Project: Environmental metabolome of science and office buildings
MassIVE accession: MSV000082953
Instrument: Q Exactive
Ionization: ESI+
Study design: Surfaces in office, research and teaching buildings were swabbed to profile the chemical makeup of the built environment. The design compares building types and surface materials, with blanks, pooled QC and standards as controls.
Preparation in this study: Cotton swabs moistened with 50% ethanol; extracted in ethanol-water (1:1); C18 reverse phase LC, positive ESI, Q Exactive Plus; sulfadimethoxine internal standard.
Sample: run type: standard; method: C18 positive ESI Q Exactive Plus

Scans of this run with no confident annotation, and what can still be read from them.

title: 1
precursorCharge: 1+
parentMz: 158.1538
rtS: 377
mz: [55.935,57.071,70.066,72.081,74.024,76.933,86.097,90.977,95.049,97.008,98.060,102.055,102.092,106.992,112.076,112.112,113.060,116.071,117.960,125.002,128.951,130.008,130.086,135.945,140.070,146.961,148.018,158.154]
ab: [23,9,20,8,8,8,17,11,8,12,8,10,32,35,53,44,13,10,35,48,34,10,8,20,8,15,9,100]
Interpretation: Ion C9H20NO+, likely [M+H]+ of C9H19NO; structure open. Much of the strong signal is not assigned to this ion.

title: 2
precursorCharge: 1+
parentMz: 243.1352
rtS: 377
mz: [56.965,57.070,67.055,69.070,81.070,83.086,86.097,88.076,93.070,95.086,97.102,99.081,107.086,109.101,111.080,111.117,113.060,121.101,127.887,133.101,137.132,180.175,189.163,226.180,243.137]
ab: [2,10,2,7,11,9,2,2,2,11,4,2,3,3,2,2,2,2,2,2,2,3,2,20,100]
ann: [null,"C4H9+","C5H7+","C5H9+","C6H9+","C6H11+",null,null,"C7H9+","C7H11+","C7H13+","C6H11O+","C8H11+","C8H13+","C7H11O+","C8H15+","C6H9O2+","C9H13+",null,"C10H13+","C10H17+",null,null,null,"C14H20NaO2+ (precursor)"]
Interpretation: Best ion formula, uncertain: C14H20NaO2+. This ion alone may not settle the call. Estimated probability 0.55.

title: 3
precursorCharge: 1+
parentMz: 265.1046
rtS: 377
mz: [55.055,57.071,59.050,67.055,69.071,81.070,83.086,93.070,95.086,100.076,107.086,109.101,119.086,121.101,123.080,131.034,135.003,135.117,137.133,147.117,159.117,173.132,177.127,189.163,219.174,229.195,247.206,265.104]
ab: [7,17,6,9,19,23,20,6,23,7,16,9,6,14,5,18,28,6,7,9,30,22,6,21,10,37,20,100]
ann: ["C4H7+","C4H9+","C3H7O+","C5H7+","C5H9+","C6H9+","C6H11+","C7H9+","C7H11+",null,"C8H11+","C8H13+","C9H11+","C9H13+","C8H11O+","C5H7O4+",null,"C10H15+","C10H17+","C11H15+",null,null,null,null,null,null,null,"C12H18NaO5+ (precursor)"]
Interpretation: Ion C12H18NaO5+, likely [M+Na]+ of C12H18O5; structure open. Estimated probability 0.96.
